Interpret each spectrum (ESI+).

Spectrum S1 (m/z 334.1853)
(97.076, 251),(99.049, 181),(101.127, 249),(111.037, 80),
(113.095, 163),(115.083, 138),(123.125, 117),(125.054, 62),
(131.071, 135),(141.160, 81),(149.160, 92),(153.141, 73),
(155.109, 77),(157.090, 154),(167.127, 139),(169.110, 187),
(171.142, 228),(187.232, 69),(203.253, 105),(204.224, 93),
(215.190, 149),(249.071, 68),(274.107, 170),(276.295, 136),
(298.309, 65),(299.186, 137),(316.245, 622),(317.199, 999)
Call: By mass alone: 97.076 C5H9N2+. No formula scored well. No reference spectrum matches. Retention time: 878 s.

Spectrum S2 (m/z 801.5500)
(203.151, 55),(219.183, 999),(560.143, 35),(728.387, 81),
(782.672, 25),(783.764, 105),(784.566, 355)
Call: [M+NH4]+ of C48H69N3O6; a weak lead is Irganox 3114, CC(C)(C)c1cc(Cn2c(=O)n(Cc3cc(C(C)(C)C)c(O)c(C(C)(C)C)c3)c(=O)n(Cc3cc(C(C)(C)C)c(O)c(C(C)(C)C)c3)c2=O)cc(C(C)(C)C)c1O or something close to it. A better scan would help confirm this. Retention time: 880 s.
Possible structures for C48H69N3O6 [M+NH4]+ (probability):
- Irganox 3114, CC(C)(C)c1cc(Cn2c(=O)n(Cc3cc(C(C)(C)C)c(O)c(C(C)(C)C)c3)c(=O)n(Cc3cc(C(C)(C)C)c(O)c(C(C)(C)C)c3)c2=O)cc(C(C)(C)C)c1O, p=0.31
- other, p=0.69

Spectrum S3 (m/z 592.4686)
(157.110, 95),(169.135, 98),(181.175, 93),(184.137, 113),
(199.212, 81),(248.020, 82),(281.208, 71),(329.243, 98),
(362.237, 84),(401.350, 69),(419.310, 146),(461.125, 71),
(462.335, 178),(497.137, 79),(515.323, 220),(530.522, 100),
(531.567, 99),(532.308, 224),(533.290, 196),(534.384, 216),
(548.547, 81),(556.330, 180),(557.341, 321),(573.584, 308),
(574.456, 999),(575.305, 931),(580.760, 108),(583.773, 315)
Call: Composition C32H67NO6P+; not identified further. A better scan would help confirm this. Retention time: 885 s.

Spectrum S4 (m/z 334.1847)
(97.064, 999) (C6H9O+),(99.044, 812) (C5H7O2+),(101.059, 443) (C5H9O2+),(109.065, 327) (C7H9O+),
(109.101, 195) (C8H13+),(111.080, 280) (C7H11O+),(113.059, 417) (C6H9O2+),(115.075, 475) (C6H11O2+),
(123.080, 408) (C8H11O+),(125.059, 207) (C7H9O2+),(127.075, 162) (C7H11O2+),(131.070, 429) (C6H11O3+),
(139.075, 201) (C8H11O2+),(151.184, 138),(169.086, 456) (C9H13O3+),(175.790, 144),
(192.099, 140),(215.127, 761) (C11H19O4+),(243.070, 152),(266.908, 180),
(270.031, 155),(316.156, 143),(316.187, 321)
Call: Tentative composition C15H28NO7+. This spectrum alone may not be enough to confirm it. Retention time: 890 s.

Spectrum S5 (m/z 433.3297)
(95.085, 22),(98.984, 91),(99.043, 27),(109.101, 38),
(123.081, 25),(133.087, 23),(149.023, 999) (C8H5O3+),(154.143, 20),
(165.089, 22),(208.951, 21),(313.299, 46)
Call: Likely formula C27H44O4 ([M+H]+, ion C27H45O4+). A better scan would help confirm this. Retention time: 890 s.

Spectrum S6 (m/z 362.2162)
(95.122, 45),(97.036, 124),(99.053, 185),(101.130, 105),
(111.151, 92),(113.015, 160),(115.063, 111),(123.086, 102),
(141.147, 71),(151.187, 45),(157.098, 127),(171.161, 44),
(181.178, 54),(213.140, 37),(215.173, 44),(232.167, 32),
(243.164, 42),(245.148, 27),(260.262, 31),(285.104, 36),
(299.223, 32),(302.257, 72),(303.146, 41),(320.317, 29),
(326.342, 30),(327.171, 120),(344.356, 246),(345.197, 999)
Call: Composition C17H32NO7+; not identified further. A better scan would help confirm this. Retention time: 896 s.

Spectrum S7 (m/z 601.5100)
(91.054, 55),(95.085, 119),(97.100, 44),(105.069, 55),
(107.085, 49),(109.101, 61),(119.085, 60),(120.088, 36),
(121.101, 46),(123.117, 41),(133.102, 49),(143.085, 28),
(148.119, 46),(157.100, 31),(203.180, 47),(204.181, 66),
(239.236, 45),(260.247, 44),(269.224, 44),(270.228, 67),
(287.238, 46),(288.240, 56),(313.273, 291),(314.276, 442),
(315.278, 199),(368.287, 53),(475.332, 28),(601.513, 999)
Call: By mass alone: 143.085 C11H11+, 123.117 C9H15+, 121.101 C9H13+, 119.085 C9H11+, 109.101 C8H13+, 107.085 C8H11+, 105.069 C8H9+, 97.100 C7H13+, 95.085 C7H11+, 91.054 C7H7+. No formula scored well. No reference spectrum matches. Retention time: 899 s.

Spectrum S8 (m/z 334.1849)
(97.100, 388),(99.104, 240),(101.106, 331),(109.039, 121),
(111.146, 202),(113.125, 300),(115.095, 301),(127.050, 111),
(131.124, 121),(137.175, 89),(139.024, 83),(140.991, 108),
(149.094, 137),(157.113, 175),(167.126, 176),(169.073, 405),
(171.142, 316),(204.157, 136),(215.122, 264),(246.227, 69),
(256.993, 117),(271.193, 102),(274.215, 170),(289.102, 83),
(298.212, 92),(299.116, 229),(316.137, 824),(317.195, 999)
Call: By mass alone: 127.050 C5H7N2O2+, 109.039 C5H5N2O+, 97.100 C7H13+. No formula scored well. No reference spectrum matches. Retention time: 900 s.

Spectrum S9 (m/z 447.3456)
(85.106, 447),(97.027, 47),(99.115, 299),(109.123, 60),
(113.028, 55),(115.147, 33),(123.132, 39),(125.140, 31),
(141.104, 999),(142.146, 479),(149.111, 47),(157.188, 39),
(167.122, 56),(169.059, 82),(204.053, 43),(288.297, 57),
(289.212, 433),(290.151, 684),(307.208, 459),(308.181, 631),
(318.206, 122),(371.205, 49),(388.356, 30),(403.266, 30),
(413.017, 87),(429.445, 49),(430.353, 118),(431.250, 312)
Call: Tentative composition C28H47O4+. Some main peaks are unassigned, so the spectrum may be mixed. Retention time: 907 s.

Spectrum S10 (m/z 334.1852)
(97.064, 773) (C6H9O+),(99.044, 660) (C5H7O2+),(101.060, 488) (C5H9O2+),(109.065, 229) (C7H9O+),
(111.044, 182) (C6H7O2+),(113.060, 364) (C6H9O2+),(115.075, 294) (C6H11O2+),(123.080, 173) (C8H11O+),
(127.075, 193) (C7H11O2+),(131.070, 437) (C6H11O3+),(141.092, 170) (C8H13O2+),(157.084, 150),
(169.085, 298) (C9H13O3+),(173.840, 149),(215.127, 999) (C11H19O4+),(223.112, 151),
(316.188, 340),(316.221, 193),(320.671, 146)
Call: Tentative composition C15H28NO7+. A better scan would help confirm this. Retention time: 920 s.

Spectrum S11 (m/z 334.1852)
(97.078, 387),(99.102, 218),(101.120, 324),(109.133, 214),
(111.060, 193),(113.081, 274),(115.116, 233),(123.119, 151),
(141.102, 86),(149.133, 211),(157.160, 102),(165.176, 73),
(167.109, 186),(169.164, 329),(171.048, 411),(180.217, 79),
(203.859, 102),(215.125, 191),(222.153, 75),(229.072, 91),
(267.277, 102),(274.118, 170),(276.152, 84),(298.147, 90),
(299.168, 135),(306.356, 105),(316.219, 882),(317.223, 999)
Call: Tentative composition C15H28NO7+. A better scan would help confirm this. Retention time: 920 s.

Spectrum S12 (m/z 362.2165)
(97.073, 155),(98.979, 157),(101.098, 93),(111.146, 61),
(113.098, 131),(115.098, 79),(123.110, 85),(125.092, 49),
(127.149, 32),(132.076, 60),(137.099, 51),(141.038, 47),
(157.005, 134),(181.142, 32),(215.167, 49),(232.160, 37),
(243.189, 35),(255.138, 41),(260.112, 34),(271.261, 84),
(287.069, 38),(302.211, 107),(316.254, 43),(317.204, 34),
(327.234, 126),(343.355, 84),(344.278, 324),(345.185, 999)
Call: Composition C17H32NO7+; not identified further. A better scan would help confirm this. Retention time: 921 s.

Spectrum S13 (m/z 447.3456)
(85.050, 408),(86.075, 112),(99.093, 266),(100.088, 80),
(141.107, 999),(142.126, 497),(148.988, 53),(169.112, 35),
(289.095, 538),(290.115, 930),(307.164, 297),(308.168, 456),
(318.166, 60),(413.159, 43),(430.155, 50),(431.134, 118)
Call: Tentative composition C28H47O4+. A better scan would help confirm this. Some main peaks are unassigned, so the spectrum may be mixed. Retention time: 923 s.

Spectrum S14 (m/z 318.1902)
(95.085, 61) (C7H11+),(97.064, 418) (C6H9O+),(99.044, 999) (C5H7O2+),(101.059, 142) (C5H9O2+),
(107.086, 30),(109.064, 67) (C7H9O+),(109.101, 29),(111.044, 51) (C6H7O2+),
(111.080, 34),(113.060, 112) (C6H9O2+),(115.075, 373) (C6H11O2+),(121.101, 20),
(123.080, 95) (C8H11O+),(125.059, 61) (C7H9O2+),(127.074, 28),(137.096, 33),
(141.090, 98) (C8H13O2+),(143.069, 22),(145.050, 34),(149.094, 22),
(157.086, 428) (C8H13O3+),(165.091, 24),(169.086, 56) (C9H13O3+),(177.127, 22),
(199.133, 39),(203.092, 39),(294.826, 23),(300.193, 34)
Call: Likely formula C15H24O6 ([M+NH4]+, ion C15H28NO6+). Retention time: 927 s.
Possible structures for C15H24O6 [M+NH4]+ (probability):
- CC=COC1C(C2COC(C)(C)O2)OC2OC(C)(C)OC21, p=0.11
- other, p=0.89

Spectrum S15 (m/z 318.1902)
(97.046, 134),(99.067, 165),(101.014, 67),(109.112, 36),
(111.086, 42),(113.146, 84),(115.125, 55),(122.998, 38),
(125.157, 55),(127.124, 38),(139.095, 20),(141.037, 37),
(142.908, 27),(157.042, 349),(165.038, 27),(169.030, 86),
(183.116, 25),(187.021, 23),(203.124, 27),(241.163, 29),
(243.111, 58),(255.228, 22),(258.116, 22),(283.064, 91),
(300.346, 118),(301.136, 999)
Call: Composition C15H28NO6+; not identified further. A better scan would help confirm this. Some main peaks are unassigned, so the spectrum may be mixed. Retention time: 928 s.

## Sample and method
Species: Homo sapiens
Mass spectrometer: LTQ Velos ETD
Study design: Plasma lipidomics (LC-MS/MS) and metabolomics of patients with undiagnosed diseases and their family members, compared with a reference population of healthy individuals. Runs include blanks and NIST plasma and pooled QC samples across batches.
Sample: method: LC-MS/MS lipidomics, positive mode; material: blood plasma
Dataset: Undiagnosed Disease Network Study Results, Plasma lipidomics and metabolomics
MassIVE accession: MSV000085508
